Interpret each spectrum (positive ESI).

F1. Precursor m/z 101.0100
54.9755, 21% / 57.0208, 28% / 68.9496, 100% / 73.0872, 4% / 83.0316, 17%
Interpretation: Likely inorganic or metal-containing ion. This scan alone may not settle the call. Observed at 1.6 min.

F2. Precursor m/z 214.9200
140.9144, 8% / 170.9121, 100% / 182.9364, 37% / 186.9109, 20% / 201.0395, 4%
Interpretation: Likely inorganic or metal-containing ion. This scan alone may not settle the call. Observed at 1.6 min.

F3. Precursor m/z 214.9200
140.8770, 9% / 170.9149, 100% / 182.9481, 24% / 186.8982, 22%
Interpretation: Likely inorganic or metal-containing ion. This scan alone may not settle the call. Observed at 1.6 min.

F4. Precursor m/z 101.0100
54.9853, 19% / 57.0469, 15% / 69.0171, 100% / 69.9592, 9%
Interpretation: Likely inorganic or metal-containing ion. This scan alone may not settle the call. Observed at 1.6 min.

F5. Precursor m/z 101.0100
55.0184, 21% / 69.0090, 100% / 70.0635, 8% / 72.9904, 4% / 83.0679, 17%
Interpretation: Likely inorganic or metal-containing ion. This scan alone may not settle the call. Observed at 1.6 min.

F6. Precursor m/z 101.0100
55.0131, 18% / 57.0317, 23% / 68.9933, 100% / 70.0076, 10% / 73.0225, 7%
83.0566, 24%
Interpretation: Likely inorganic or metal-containing ion. This scan alone may not settle the call. Observed at 1.6 min.

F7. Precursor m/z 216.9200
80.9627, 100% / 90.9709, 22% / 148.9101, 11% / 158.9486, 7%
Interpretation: Likely inorganic or metal-containing ion. This scan alone may not settle the call. Observed at 1.7 min.

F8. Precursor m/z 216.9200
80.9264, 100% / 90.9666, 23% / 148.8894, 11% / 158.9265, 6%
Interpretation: Likely inorganic or metal-containing ion. Observed at 1.7 min.

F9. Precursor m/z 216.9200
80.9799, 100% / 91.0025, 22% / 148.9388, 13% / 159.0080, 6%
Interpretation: Likely inorganic or metal-containing ion. This scan alone may not settle the call. Observed at 1.8 min.

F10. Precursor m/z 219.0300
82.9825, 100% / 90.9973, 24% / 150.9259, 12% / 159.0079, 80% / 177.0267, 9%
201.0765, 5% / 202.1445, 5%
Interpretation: Likely inorganic or metal-containing ion. This scan alone may not settle the call. Observed at 1.8 min.

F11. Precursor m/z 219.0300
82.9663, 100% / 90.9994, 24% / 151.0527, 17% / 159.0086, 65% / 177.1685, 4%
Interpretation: Likely inorganic or metal-containing ion. This scan alone may not settle the call. Observed at 1.8 min.

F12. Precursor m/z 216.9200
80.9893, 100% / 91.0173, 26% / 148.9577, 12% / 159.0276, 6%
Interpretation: Likely inorganic or metal-containing ion. This scan alone may not settle the call. Observed at 1.8 min.

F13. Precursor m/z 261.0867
131.1059, 33% <C7H15O2+> / 153.0417, 11% / 155.1571, 5% / 157.1102, 100% / 174.0117, 31%
177.1445, 6% / 181.1344, 5% / 202.8871, 6% / 243.1143, 11%
Interpretation: Likely 4-(2-Hydroxyethyl)-1-piperazineethanesulfonic acid, O=S(=O)(O)CCN1CCN(CCO)CC1 (C8H18N2O4S, [M+Na]+). This scan alone may not settle the call. Observed at 1.8 min.
Structure candidates for C8H18N2O4S [M+Na]+, most likely first: 4-(2-Hydroxyethyl)-1-piperazineethanesulfonic acid, O=S(=O)(O)CCN1CCN(CCO)CC1, p=0.87; not listed, p=0.13

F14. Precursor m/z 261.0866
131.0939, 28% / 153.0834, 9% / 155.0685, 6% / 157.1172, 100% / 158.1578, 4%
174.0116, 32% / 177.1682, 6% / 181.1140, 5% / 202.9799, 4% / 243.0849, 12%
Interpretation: Composition C8H18N2NaO4S+; not identified further. This scan alone may not settle the call. Observed at 1.8 min.

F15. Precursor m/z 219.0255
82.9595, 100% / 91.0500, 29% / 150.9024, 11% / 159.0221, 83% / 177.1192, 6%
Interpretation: Likely inorganic or metal-containing ion. This scan alone may not settle the call. Observed at 1.8 min.

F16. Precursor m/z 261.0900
131.1003, 29% / 153.1684, 8% / 155.1188, 5% <C8H15N2O+> / 157.1113, 100% / 174.0405, 31%
177.0925, 5% / 181.1107, 4% / 243.1088, 12%
Interpretation: Likely 4-(2-Hydroxyethyl)-1-piperazineethanesulfonic acid, O=S(=O)(O)CCN1CCN(CCO)CC1 (C8H18N2O4S, [M+Na]+). Class: Diazinanes. This scan alone may not settle the call. Observed at 1.8 min.
Structure candidates for C8H18N2O4S [M+Na]+, most likely first: 4-(2-Hydroxyethyl)-1-piperazineethanesulfonic acid, O=S(=O)(O)CCN1CCN(CCO)CC1, p=0.85; not listed, p=0.15

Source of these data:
Source: Homo sapiens
MS platform: LTQ Orbitrap Velos (Thermo Scientific)
Material: maternal plasma
Project: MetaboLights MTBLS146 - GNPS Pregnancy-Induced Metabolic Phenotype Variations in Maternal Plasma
Tags: Homo sapiens
